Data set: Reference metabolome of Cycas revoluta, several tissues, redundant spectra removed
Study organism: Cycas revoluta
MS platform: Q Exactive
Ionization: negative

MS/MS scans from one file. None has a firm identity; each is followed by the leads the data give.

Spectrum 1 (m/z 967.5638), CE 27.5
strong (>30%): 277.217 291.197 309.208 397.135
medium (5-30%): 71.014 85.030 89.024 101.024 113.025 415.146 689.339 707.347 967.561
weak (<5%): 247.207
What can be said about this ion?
Small ions: 113.025 C5H5O3-, 101.024 C4H5O3-, 89.024 C3H5O3-, 85.030 C4H5O2-, 71.014 C3H3O2-.

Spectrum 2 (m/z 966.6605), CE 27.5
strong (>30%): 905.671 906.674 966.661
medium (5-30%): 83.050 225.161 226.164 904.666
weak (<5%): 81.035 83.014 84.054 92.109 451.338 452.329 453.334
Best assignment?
Small ions: 83.050 C5H7O-, 83.014 C4H3O2-, 81.035 C5H5O-.

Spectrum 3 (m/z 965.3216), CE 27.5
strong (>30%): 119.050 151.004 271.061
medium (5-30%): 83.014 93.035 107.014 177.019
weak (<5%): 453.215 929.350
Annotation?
Small ions: 93.035 C6H5O-, 83.014 C4H3O2-.

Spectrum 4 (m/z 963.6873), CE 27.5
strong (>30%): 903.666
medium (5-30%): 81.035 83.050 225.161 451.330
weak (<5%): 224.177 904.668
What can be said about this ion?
[M+CH3COO]- of C48H88N8O8; best candidate, uncertain: O=C1CCCCC(=O)NCCCCCCNC(=O)CCCCC(=O)NCCCCCCNC(=O)CCCCC(=O)NCCCCCCNC(=O)CCCCC(=O)NCCCCCCN1. Estimated probability 0.67.
Peak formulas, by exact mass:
- 81.035 C5H5O-
- 83.050 C5H7O-
- 224.177 C12H22N3O-
- 225.161 C12H21N2O2-
- 903.666 C48H87N8O8- (C2H4O2 lost)
Structure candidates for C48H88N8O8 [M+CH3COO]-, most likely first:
- 0.67 O=C1CCCCC(=O)NCCCCCCNC(=O)CCCCC(=O)NCCCCCCNC(=O)CCCCC(=O)NCCCCCCNC(=O)CCCCC(=O)NCCCCCCN1
- 0.33 something else

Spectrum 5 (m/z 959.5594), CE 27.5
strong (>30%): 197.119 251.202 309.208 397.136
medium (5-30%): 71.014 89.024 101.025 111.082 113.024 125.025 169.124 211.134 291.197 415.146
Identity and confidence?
Small ions: 169.124 C10H17O2-, 125.025 C6H5O3-, 113.024 C5H5O3-, 111.082 C7H11O-, 101.025 C4H5O3-, 89.024 C3H5O3-, 71.014 C3H3O2-.

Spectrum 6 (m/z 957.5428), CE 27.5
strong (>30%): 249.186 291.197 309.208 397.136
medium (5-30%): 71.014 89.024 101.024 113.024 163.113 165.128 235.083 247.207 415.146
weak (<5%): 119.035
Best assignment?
Ion formula probably C49H81O18-. Estimated probability 0.63.
Peak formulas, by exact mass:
- 71.014 C3H3O2-
- 89.024 C3H5O3-
- 101.024 C4H5O3-
- 113.024 C5H5O3-
- 119.035 C4H7O4-
- 163.113 C11H15O-
- 165.128 C11H17O-
- 235.083 C9H15O7-
- 247.207 C17H27O-
- 249.186 C16H25O2-
- 291.197 C18H27O3-
- 309.208 C18H29O4-
- 397.136 C15H25O12-
- 415.146 C15H27O13-

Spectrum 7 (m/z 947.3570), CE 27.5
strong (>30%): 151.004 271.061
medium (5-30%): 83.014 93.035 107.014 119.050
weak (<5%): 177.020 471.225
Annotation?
Small ions: 93.035 C6H5O-, 83.014 C4H3O2-.

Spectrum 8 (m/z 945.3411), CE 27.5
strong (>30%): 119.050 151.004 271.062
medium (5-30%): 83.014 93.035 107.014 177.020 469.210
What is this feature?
Small ions: 93.035 C6H5O-, 83.014 C4H3O2-.
